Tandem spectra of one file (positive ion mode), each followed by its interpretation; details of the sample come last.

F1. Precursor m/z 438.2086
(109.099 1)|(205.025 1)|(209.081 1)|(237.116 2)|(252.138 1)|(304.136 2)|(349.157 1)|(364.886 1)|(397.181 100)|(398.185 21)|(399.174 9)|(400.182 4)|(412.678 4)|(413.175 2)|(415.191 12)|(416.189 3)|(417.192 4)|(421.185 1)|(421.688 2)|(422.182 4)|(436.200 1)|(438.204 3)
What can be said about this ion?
Ranked ion formulas (unconfirmed): C17H32N3O10+ (36% of fragment height). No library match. Retention time: 4.3 min.

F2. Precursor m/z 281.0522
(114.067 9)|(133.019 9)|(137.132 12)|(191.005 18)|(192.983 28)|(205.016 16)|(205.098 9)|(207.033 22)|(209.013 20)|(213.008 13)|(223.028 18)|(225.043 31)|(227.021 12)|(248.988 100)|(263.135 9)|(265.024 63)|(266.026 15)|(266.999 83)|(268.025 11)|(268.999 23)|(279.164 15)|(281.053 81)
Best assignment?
Neutral losses: 3 H2O to 227.021. Formula: undetermined. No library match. Retention time: 4.5 min.

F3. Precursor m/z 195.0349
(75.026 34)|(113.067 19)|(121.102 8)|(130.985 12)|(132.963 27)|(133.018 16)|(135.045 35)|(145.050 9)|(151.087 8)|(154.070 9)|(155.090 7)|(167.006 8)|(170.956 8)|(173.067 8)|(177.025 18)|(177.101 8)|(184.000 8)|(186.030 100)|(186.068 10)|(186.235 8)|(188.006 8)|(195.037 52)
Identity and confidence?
Neutral losses: H2O to 177.025. Formula: undetermined. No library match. Retention time: 4.5 min.

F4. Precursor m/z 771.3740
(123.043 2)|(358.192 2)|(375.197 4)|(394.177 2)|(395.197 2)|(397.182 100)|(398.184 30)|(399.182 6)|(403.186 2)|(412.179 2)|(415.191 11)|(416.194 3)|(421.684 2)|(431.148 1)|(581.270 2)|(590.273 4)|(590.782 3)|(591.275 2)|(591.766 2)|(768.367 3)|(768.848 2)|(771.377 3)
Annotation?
Tentative composition C44H60NaO6S2+. (p = 0.53). Retention time: 4.3 min.

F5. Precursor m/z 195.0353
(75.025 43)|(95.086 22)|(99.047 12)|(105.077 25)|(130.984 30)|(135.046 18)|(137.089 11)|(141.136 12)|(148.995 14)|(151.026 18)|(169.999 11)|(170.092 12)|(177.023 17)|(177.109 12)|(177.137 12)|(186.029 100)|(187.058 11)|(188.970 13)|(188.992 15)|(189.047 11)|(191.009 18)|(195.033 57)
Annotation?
Neutral losses: C2H6O to 148.995. Formula: undetermined. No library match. Retention time: 4.6 min.

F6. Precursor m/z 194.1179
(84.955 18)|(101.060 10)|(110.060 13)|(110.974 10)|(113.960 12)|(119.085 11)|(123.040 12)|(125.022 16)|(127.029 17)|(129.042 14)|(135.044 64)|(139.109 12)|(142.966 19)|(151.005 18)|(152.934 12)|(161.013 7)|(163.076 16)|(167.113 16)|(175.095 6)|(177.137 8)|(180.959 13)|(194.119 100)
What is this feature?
Ion C11H16NO2+, likely [M+H]+ of C11H15NO2; structure open. Retention time: 4.6 min.

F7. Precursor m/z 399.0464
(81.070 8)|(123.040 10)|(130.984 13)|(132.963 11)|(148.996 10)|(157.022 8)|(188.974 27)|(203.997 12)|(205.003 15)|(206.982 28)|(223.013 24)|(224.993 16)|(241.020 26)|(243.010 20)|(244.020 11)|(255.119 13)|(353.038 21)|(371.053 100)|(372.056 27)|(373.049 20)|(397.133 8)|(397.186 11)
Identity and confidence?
Neutral losses: CO to 371.053, C6H8O6 to 223.013. By mass alone: 81.070 C6H9+. Formula: undetermined. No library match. Retention time: 4.6 min.

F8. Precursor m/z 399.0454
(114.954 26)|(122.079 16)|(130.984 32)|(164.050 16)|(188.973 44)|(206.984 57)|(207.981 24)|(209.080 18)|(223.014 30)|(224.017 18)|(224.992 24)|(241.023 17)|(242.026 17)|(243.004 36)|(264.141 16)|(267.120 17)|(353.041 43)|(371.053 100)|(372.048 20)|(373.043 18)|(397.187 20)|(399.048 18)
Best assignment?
Neutral losses: CH2O2 to 353.041, C6H8O6 to 223.014. Formula: undetermined. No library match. Retention time: 4.6 min.

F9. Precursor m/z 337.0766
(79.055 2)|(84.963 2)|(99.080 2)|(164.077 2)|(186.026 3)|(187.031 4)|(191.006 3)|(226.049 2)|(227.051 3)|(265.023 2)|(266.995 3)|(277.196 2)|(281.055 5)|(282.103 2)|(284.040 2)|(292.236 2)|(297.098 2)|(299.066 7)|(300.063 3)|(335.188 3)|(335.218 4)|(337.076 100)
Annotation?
Likely siloxane background ion. A better scan would help confirm this. (p = 0.93). Retention time: 4.5 min.

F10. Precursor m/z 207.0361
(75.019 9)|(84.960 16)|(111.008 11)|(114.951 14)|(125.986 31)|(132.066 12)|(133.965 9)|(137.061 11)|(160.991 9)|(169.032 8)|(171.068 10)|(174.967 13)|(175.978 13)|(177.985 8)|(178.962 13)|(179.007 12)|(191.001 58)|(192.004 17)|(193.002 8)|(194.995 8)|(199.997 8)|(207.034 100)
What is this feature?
By mass alone: 111.008 C5H3O3+. Formula: undetermined. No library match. Retention time: 4.6 min.

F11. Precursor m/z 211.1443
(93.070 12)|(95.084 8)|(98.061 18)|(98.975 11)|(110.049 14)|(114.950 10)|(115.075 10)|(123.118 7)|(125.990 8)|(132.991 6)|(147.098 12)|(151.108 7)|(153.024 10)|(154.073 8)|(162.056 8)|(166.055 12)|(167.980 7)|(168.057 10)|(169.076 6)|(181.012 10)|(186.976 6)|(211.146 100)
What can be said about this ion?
Ion C11H19N2O2+, likely [M+H]+ of C11H18N2O2; structure open. Retention time: 4.6 min.

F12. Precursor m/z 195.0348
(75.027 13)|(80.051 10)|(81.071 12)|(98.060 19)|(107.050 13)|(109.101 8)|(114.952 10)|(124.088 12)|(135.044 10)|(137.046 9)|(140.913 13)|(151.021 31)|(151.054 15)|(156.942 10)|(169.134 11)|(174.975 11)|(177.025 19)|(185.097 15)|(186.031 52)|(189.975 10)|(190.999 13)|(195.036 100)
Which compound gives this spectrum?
Neutral losses: H2O to 177.025. Formula: undetermined. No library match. Retention time: 4.6 min.

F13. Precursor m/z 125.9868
(82.014 9)|(84.960 100) = CH3Cl2+ (C2H3N lost)|(86.020 5)|(90.948 7)|(97.027 13)|(107.061 7)|(108.092 20)
Annotation?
Tentative composition C3H6Cl2N+. A better scan would help confirm this. (p = 0.85). Retention time: 4.6 min.

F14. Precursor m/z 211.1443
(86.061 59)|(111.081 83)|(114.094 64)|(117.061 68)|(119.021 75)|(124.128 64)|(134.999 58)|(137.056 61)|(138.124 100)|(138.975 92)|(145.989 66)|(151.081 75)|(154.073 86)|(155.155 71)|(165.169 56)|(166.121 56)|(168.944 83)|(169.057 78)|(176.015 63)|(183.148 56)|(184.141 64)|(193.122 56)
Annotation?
By mass alone: 155.155 C9H19N2+, 86.061 C4H8NO+. Formula: undetermined. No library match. Retention time: 4.4 min.

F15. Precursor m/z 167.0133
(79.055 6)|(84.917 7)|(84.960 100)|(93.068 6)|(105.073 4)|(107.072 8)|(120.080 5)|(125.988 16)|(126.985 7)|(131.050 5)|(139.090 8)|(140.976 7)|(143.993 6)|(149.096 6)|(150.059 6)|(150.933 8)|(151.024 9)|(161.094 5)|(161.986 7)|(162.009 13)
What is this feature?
Likely inorganic or metal-containing ion. A better scan would help confirm this. (p = 0.77). Retention time: 4.4 min.

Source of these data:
MS platform: maXis
Study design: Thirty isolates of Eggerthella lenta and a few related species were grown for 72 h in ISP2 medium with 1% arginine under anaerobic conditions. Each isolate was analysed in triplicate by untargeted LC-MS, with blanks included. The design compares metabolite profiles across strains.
Sample metadata: method: maXis; run type: blank
Study: UCSF E lenta cultures of 30 isolates
Tags: culture
